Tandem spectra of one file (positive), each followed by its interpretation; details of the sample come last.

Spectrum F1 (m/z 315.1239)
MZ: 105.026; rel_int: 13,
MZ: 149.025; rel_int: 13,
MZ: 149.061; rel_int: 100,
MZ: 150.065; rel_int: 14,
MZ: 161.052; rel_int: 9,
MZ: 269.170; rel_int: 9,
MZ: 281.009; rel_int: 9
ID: [M+H]+ of C18H18O5, probably Diethylene glycol dibenzoate, O=C(OCCOCCOC(=O)c1ccccc1)c1ccccc1. A better scan would help confirm this. RT 7.8 min.
Annotated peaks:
149.061: C9H9O2+
Possible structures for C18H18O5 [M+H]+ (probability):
Diethylene glycol dibenzoate, O=C(OCCOCCOC(=O)c1ccccc1)c1ccccc1, p=0.75
other, p=0.25

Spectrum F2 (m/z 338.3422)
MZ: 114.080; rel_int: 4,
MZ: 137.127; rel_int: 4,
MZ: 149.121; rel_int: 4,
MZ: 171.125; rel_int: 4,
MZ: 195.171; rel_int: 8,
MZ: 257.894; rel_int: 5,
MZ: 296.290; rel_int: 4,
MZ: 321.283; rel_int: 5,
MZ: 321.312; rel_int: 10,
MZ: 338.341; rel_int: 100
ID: Best ion formula, uncertain: C22H44NO+. A better scan would help confirm this. RT 8.4 min.

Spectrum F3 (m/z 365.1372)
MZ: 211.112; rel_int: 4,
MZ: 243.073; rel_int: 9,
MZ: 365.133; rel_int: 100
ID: Best ion formula, uncertain: C20H22NaO5+. This ion alone may not settle the call. RT 9.5 min.

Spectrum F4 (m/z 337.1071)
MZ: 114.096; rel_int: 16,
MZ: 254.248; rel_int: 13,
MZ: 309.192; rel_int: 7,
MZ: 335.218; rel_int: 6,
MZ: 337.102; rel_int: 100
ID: The ion is C18H18NaO5+. This ion alone may not settle the call. RT 9.3 min.

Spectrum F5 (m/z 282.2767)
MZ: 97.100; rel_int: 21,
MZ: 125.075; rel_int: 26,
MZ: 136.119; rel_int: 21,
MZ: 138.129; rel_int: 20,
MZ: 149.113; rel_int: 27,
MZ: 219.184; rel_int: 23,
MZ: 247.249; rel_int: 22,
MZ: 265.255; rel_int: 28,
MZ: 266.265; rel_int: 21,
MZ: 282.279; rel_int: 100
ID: The ion is C18H36NO+. A better scan would help confirm this. RT 7.3 min.

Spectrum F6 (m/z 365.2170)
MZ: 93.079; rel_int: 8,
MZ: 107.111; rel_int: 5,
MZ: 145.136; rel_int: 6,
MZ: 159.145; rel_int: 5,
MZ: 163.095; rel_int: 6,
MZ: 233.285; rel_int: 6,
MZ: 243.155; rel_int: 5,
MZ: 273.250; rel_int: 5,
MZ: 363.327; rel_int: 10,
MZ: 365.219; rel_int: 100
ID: Unassigned. RT 8.0 min.

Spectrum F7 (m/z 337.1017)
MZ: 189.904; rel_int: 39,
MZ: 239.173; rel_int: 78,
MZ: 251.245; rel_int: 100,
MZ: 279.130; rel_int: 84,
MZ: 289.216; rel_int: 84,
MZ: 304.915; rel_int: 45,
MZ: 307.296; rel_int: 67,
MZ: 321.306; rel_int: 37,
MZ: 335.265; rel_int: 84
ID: The ion is C18H18NaO5+. This ion alone may not settle the call. RT 8.3 min.

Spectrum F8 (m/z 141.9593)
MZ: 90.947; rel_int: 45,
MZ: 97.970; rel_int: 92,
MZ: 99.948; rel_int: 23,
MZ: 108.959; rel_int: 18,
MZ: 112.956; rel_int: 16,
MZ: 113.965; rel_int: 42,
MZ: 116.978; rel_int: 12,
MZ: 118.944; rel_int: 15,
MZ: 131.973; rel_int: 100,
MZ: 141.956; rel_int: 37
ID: Reads as inorganic or metal-containing ion. RT 10.0 min.

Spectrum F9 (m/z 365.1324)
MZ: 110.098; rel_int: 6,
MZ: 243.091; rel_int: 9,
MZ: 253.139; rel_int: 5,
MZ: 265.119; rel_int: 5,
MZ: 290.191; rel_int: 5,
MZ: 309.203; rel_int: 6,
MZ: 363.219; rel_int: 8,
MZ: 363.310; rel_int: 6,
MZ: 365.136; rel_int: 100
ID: Best ion formula, uncertain: C20H22NaO5+. This ion alone may not settle the call. RT 8.4 min.

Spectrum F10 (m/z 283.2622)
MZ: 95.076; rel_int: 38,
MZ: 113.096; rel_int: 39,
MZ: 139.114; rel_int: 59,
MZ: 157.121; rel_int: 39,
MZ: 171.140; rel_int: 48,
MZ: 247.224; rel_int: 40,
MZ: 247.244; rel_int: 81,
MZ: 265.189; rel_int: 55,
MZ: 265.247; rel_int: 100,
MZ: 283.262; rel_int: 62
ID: Best ion formula, uncertain: C18H35O2+. Some main peaks are unassigned, so the spectrum may be mixed. RT 7.8 min.

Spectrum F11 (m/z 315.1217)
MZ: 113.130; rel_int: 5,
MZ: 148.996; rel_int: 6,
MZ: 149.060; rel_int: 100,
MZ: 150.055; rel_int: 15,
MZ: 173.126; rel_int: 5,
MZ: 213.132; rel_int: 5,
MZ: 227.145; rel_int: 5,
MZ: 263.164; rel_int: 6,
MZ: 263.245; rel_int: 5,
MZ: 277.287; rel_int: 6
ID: Tentatively Diethylene glycol dibenzoate, O=C(OCCOCCOC(=O)c1ccccc1)c1ccccc1 (C18H18O5, [M+H]+). A better scan would help confirm this. RT 7.7 min.
Annotated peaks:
149.060: C9H9O2+
227.145: C16H19O+ (C2O4 lost)
Possible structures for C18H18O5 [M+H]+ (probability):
Diethylene glycol dibenzoate, O=C(OCCOCCOC(=O)c1ccccc1)c1ccccc1, p=0.50
other, p=0.50

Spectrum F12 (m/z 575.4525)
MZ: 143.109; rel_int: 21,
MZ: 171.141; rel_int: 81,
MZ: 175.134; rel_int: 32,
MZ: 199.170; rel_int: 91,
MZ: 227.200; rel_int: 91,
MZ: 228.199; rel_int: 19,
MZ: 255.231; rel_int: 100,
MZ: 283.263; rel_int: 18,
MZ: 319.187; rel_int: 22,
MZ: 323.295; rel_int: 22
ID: Tentatively CCCCCCCCCCCC(=O)OCCOCCOCCOCCOCCOC(=O)CCCCCCCCC or a related isomer (C32H62O8, [M+H]+). A better scan would help confirm this. RT 8.8 min.
Annotated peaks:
175.134: C9H19O3+
199.170: C12H23O2+
227.200: C14H27O2+
255.231: C16H31O2+
283.263: C18H35O2+
323.295: C21H39O2+
Possible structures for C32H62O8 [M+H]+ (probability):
CCCCCCCCCCCC(=O)OCCOCCOCCOCCOCCOC(=O)CCCCCCCCC, p=0.63
other, p=0.37

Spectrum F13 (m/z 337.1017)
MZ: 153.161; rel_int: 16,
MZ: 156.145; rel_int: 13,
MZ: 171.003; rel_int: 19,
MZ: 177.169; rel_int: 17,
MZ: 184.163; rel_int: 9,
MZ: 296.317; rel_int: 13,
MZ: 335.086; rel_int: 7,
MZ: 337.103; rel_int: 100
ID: Best ion formula, uncertain: C18H18NaO5+. This ion alone may not settle the call. RT 8.9 min.

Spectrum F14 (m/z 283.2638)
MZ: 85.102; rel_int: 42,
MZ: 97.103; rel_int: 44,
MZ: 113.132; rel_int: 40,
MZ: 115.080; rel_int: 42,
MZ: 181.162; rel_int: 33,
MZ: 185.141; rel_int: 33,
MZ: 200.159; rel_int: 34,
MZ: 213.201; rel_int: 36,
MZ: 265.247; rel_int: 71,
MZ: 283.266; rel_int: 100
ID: The ion is C18H35O2+. A better scan would help confirm this. Some main peaks are unassigned, so the spectrum may be mixed. RT 7.7 min.

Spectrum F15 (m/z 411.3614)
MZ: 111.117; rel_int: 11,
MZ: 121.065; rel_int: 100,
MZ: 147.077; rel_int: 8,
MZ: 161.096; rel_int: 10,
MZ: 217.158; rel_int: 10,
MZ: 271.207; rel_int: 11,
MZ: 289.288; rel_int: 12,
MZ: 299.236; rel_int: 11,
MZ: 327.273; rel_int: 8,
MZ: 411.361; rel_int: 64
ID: Best ion formula, uncertain: C29H47O+. RT 9.4 min.
Annotated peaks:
111.117: C8H15+
121.065: C8H9O+
161.096: C11H13O+
217.158: C15H21O+
271.207: C19H27O+
289.288: C21H37+
299.236: C21H31O+
411.361: precursor
Possible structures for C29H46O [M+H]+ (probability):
CCC(CCC(C)C1CCC2C3CC(=O)C4=CC=CCC4(C)C3CCC12C)C(C)C, p=0.09
CCCCC1CCC(CCC2CCC3CC(c4ccc(OC)cc4)CCC3C2)CC1, p=0.07
stigmast-1,4-dien-3-one, CCC(CCC(C)C1CCC2C3CCC4=CC(=O)C=CC4(C)C3CCC12C)C(C)C, p=0.06
CCCCCCC1CCC(C2CCC3CC(c4ccc(OC)cc4)CCC3C2)CC1, p=0.06
CCCCCCC1CCC2CC(C3CCC(c4ccc(OC)cc4)CC3)CCC2C1, p=0.04
other, p=0.68

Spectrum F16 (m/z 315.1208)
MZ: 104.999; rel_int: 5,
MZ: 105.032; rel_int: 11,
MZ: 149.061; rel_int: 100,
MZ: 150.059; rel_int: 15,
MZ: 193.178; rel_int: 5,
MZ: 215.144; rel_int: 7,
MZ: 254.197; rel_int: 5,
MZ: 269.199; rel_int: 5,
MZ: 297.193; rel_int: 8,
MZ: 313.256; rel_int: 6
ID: [M+H]+ of C18H18O5, probably Diethylene glycol dibenzoate, O=C(OCCOCCOC(=O)c1ccccc1)c1ccccc1. A better scan would help confirm this. RT 7.8 min.
Annotated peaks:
105.032: C7H5O+ benzoyl
149.061: C9H9O2+
215.144: C15H19O+ (C3O4 lost)
Possible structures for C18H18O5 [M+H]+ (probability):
Diethylene glycol dibenzoate, O=C(OCCOCCOC(=O)c1ccccc1)c1ccccc1, p=0.87
other, p=0.13

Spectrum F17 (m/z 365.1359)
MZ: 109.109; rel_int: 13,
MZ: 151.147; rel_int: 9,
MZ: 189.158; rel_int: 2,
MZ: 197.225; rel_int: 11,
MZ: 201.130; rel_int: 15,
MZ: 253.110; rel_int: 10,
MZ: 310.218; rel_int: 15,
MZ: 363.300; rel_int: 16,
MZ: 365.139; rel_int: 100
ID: Best ion formula, uncertain: C20H22NaO5+. This ion alone may not settle the call. RT 8.8 min.

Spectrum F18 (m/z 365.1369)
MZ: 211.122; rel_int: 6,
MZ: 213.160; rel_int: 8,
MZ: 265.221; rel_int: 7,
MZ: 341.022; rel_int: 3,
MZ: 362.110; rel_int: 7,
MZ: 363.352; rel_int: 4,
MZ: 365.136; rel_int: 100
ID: Best ion formula, uncertain: C20H22NaO5+. This ion alone may not settle the call. RT 8.7 min.

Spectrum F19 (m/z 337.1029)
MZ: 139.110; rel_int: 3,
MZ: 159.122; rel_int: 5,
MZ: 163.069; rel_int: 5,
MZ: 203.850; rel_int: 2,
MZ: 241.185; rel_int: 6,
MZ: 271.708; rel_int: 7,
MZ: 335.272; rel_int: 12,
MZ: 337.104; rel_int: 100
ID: The ion is C18H18NaO5+. This ion alone may not settle the call. RT 8.3 min.

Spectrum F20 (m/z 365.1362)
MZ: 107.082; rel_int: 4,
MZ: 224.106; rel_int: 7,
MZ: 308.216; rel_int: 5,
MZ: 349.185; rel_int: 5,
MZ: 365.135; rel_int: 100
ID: Best ion formula, uncertain: C20H22NaO5+. This ion alone may not settle the call. RT 9.2 min.

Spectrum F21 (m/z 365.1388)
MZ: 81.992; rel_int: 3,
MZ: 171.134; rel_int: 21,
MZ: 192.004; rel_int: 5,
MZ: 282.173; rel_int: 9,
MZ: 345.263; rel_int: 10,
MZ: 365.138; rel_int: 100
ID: The ion is C20H22NaO5+. This ion alone may not settle the call. RT 9.4 min.

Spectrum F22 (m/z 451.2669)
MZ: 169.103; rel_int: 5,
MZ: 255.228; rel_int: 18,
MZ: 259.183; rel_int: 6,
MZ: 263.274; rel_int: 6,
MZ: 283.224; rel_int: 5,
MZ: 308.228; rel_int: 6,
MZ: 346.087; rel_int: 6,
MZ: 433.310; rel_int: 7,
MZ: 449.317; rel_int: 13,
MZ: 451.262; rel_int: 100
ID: Best ion formula, uncertain: C23H40NaO7+. This ion alone may not settle the call. RT 7.1 min.

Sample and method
Source given for the study: environmental samples
Mass spectrometer: maXis
This injection: material: soil swab near human cadaver; treatment: cadaver decomposition; method: reverse phase C18, positive ESI, maXis II; setting: temperate forest facility
Dataset: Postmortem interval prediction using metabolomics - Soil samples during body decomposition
